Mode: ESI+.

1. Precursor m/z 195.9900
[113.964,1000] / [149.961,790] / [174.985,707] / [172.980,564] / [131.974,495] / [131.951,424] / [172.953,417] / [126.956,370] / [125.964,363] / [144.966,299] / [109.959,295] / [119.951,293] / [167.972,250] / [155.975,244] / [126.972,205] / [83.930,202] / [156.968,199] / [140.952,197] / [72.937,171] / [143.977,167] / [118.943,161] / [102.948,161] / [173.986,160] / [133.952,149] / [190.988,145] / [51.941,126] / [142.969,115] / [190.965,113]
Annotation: Likely inorganic or metal-containing ion. Confidence 0.80. Retention time: 500 s.

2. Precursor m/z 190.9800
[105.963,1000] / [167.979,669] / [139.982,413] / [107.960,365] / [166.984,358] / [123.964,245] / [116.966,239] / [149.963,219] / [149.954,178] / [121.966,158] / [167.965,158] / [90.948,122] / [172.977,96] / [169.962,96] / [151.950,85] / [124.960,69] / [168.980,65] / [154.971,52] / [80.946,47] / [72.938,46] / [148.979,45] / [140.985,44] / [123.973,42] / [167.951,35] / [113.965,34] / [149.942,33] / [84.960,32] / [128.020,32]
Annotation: Likely inorganic or metal-containing ion. Confidence 0.80. Retention time: 502 s.

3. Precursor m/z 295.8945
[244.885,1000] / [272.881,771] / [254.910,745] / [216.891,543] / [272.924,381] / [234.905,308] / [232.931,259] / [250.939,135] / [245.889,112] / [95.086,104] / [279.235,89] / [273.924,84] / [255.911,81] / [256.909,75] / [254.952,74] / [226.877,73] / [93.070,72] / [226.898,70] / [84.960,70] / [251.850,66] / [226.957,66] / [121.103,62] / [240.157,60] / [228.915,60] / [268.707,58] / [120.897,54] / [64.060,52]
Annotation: Likely inorganic or metal-containing ion. Confidence 0.80. Retention time: 503 s.

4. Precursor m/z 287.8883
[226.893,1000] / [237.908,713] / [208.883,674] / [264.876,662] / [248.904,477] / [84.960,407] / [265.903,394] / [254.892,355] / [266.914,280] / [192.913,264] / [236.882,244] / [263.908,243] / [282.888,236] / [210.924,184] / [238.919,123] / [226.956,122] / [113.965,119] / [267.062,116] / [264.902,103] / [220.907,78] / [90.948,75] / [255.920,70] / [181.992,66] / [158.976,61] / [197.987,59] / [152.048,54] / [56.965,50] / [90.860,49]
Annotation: Likely inorganic or metal-containing ion. Confidence 0.80. Retention time: 505 s.

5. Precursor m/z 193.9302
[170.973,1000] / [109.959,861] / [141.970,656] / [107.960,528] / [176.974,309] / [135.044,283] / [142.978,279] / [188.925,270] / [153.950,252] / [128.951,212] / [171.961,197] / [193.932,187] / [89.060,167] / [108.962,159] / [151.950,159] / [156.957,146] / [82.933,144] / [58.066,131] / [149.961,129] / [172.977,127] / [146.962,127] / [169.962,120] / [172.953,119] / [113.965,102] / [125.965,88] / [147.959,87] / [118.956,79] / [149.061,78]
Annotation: Likely inorganic or metal-containing ion. Confidence 0.80. Retention time: 506 s.

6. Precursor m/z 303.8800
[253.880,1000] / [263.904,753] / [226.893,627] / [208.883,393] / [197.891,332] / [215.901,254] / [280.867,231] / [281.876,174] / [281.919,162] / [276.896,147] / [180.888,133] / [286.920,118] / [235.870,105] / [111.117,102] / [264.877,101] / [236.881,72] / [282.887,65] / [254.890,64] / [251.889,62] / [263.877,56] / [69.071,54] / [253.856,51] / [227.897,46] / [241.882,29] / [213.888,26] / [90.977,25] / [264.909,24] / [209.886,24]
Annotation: Likely inorganic or metal-containing ion. Confidence 0.80. Retention time: 508 s.

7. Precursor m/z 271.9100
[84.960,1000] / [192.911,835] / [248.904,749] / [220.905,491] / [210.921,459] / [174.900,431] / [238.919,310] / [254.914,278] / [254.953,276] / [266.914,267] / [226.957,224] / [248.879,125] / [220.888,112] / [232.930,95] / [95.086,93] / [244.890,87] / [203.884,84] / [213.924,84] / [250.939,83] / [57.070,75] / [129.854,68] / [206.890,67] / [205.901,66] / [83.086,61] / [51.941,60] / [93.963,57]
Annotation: Likely inorganic or metal-containing ion. Confidence 0.80. Retention time: 509 s.

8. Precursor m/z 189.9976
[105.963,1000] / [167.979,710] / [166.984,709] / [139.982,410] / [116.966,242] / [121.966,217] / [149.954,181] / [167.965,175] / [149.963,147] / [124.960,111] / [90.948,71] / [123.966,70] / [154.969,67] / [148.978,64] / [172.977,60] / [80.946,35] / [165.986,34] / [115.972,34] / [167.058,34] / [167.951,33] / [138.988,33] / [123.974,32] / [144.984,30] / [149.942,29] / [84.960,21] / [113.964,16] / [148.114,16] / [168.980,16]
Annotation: Likely inorganic or metal-containing ion. Confidence 0.80. Retention time: 513 s.

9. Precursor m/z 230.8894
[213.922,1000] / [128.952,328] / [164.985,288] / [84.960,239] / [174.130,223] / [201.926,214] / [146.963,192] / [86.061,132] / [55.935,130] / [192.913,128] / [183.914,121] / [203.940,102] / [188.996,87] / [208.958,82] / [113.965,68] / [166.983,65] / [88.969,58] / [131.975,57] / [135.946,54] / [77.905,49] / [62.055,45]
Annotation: Likely inorganic or metal-containing ion. Confidence 0.80. Retention time: 517 s.

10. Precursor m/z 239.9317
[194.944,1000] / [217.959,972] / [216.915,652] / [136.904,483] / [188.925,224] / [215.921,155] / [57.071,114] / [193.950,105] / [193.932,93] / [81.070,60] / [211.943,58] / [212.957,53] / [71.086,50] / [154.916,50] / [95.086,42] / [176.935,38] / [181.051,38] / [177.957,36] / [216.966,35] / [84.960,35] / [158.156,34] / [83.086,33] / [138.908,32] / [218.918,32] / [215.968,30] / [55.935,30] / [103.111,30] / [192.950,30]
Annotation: Likely inorganic or metal-containing ion. Confidence 0.80. Retention time: 523 s.

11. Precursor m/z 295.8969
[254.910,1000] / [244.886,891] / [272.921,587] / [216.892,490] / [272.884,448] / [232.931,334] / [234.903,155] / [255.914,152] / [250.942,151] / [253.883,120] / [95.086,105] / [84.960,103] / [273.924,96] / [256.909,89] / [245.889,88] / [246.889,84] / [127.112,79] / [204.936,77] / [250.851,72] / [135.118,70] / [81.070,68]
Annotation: Likely inorganic or metal-containing ion. Confidence 0.80. Retention time: 525 s.

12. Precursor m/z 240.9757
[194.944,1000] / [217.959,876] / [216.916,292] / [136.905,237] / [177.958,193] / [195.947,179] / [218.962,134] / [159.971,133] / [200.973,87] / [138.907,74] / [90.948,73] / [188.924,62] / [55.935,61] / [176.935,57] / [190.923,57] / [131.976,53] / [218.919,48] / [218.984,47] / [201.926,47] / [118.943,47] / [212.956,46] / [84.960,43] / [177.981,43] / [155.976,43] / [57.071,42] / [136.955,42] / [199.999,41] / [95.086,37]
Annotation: Likely inorganic or metal-containing ion. Confidence 0.80. Retention time: 526 s.

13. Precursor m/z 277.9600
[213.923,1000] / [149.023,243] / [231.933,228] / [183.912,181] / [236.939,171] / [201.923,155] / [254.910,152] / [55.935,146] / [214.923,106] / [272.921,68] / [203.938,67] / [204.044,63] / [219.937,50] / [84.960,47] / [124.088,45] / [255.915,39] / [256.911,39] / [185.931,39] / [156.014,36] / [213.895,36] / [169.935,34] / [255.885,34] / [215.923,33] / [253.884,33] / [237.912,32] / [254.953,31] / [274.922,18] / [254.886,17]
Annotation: Likely inorganic or metal-containing ion. Confidence 0.80. Retention time: 532 s.

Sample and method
Organism: Homo sapiens
Mass spectrometer: Q Exactive
Preparation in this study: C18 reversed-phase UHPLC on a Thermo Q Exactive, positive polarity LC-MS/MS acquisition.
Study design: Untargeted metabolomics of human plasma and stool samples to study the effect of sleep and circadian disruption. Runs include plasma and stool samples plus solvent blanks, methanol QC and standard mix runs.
Material: feces
Method: C18 RP-UHPLC, positive mode, Q Exactive
Dataset: ONR HumanStudy
Tags: Sleep
MassIVE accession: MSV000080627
